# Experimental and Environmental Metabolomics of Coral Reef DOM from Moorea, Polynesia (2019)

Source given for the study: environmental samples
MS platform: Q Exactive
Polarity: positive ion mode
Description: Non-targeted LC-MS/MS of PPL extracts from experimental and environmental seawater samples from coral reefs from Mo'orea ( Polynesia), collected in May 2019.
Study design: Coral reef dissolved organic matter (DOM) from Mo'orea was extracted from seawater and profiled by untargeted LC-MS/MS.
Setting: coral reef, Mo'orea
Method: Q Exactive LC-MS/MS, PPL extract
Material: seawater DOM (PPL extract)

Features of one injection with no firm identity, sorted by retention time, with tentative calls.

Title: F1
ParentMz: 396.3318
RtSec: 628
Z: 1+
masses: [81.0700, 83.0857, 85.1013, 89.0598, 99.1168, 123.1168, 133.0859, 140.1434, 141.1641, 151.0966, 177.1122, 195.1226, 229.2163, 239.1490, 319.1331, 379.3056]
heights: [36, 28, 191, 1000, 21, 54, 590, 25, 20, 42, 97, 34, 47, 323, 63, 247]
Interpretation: [M+NH4]+ of C20H42O6; a weak lead is 2-[2-[2-[2-(2-decoxyethoxy)ethoxy]ethoxy]ethoxy]ethanol, CCCCCCCCCCOCCOCCOCCOCCOCCO or something close to it. Estimated probability 0.51.
Possible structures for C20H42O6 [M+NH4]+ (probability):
  2-[2-[2-[2-(2-decoxyethoxy)ethoxy]ethoxy]ethoxy]ethanol, CCCCCCCCCCOCCOCCOCCOCCOCCO, p=0.51
  CCCCC(C)CCCCOCCOCCOCCOCCOCCO, p=0.06
  CCCCCCC(C)CCOCCOCCOCCOCCOCCO, p=0.05
  CC(C)CCCCCCCOCCOCCOCCOCCOCCO, p=0.04
  CCCCCC(C)CCCOCCOCCOCCOCCOCCO, p=0.04
  other, p=0.30
Assigned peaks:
  85.1013 C6H13+
  89.0598 C4H9O2+
  123.1168 C9H15+
  133.0859 C6H13O3+
  151.0966 C6H15O4+
  177.1122 C8H17O4+
  239.1490 C10H23O6+
  379.3056 C20H43O6+ loss of NH3

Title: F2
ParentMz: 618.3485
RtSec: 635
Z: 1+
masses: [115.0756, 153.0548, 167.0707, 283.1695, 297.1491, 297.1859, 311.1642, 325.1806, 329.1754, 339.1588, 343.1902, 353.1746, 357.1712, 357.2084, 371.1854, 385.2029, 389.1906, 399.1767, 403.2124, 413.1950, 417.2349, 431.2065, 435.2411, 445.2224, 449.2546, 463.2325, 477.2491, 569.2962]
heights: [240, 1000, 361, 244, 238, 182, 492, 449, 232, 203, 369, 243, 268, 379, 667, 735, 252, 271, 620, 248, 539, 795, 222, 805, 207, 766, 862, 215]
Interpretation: Ion formula C30H52NO12+; adduct and structure open. A better scan would help confirm this.

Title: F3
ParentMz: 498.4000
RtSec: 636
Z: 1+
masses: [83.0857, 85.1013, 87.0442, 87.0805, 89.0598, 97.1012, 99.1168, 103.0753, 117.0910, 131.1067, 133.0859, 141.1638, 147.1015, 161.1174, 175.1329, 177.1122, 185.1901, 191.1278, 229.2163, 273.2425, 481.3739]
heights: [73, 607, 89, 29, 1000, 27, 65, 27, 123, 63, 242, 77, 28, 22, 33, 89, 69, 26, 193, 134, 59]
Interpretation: [M+NH4]+ of C25H52O8; a weak lead is CCCCCCCCCCCOCCOCCOCCOCCOCCOCCOCCO or something close to it. Likely class: Organooxygen compounds. Estimated probability 0.51.
Assigned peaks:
  83.0857 C6H11+
  85.1013 C6H13+
  87.0442 C4H7O2+
  89.0598 C4H9O2+
  99.1168 C7H15+
  117.0910 C6H13O2+
  131.1067 C7H15O2+
  133.0859 C6H13O3+
  141.1638 C10H21+
  177.1122 C8H17O4+
  185.1901 C12H25O+
  229.2163 C14H29O2+
  273.2425 C16H33O3+
  481.3739 C25H53O8+ loss of NH3
